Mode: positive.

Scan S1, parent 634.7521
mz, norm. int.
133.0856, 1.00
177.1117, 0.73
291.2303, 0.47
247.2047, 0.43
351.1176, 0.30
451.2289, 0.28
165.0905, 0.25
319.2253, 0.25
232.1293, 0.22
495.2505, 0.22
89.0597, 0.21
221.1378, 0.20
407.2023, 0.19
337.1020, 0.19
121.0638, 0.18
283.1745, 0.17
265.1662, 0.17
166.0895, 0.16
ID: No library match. No formula scored well. By mass alone: 133.0856 C6H13O3+, 89.0597 C4H9O2+. Elutes at 6.8 min.

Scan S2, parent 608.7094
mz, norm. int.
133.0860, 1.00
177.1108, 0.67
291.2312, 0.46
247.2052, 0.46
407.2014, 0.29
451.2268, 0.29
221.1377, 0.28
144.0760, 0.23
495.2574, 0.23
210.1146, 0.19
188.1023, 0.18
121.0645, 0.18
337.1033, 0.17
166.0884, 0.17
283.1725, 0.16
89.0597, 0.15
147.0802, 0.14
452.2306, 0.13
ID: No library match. No formula scored well. By mass alone: 144.0760 C5H10N3O2+, 133.0860 C6H13O3+, 121.0645 C8H9O+, 89.0597 C4H9O2+. Elutes at 6.8 min.

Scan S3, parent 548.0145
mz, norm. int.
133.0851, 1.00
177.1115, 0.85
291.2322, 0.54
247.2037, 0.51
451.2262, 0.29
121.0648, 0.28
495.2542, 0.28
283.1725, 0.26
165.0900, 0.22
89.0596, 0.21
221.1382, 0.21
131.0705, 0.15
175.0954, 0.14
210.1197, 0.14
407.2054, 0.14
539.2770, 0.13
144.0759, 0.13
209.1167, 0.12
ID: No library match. No formula scored well. By mass alone: 144.0759 C5H10N3O2+, 131.0705 C6H11O3+, 121.0648 C8H9O+, 89.0596 C4H9O2+. Elutes at 6.9 min.

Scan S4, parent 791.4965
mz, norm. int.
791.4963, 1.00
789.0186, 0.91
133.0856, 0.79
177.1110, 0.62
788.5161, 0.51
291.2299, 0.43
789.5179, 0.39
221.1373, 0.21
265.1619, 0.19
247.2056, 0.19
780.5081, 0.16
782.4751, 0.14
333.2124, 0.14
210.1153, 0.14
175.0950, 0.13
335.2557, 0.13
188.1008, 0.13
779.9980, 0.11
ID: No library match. No formula scored well. By mass alone: 133.0856 C6H13O3+. Elutes at 6.9 min.

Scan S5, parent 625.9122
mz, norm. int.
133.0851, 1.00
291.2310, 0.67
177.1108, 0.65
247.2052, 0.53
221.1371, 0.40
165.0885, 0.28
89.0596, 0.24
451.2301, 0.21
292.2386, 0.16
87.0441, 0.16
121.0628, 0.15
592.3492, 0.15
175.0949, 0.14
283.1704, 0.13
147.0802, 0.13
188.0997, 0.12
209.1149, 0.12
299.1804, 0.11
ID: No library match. No formula scored well. By mass alone: 89.0596 C4H9O2+, 87.0441 C4H7O2+. Elutes at 7.0 min.

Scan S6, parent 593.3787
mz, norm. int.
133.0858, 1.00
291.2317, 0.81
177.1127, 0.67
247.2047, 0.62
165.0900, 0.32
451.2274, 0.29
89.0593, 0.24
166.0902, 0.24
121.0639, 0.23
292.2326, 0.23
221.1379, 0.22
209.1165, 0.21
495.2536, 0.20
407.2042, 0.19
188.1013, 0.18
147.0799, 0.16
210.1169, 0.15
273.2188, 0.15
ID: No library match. No formula scored well. By mass alone: 133.0858 C6H13O3+, 89.0593 C4H9O2+. Elutes at 7.0 min.

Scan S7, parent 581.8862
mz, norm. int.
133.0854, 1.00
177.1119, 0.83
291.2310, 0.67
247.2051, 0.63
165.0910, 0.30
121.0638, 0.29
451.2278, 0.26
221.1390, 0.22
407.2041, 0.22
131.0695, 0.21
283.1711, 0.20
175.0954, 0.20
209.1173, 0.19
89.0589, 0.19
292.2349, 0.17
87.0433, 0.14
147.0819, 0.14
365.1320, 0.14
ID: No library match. No formula scored well. By mass alone: 165.0910 C10H13O2+, 89.0589 C4H9O2+, 87.0433 C4H7O2+. Elutes at 7.0 min.

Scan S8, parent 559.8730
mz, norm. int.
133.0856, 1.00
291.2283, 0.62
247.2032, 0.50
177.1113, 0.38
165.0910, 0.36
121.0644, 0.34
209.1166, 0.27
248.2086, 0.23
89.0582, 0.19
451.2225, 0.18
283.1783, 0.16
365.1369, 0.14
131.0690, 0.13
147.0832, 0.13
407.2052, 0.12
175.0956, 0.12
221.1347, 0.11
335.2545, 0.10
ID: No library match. No formula scored well. By mass alone: 165.0910 C10H13O2+, 133.0856 C6H13O3+, 121.0644 C8H9O+. Elutes at 7.0 min.

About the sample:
Source: Homo sapiens
Mass spectrometer: maXis
Study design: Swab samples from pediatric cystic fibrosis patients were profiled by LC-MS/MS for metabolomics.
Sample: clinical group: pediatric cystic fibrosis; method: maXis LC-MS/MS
Study: Pediatric CF samples
Keywords: Cystic fibrosis, pediatric
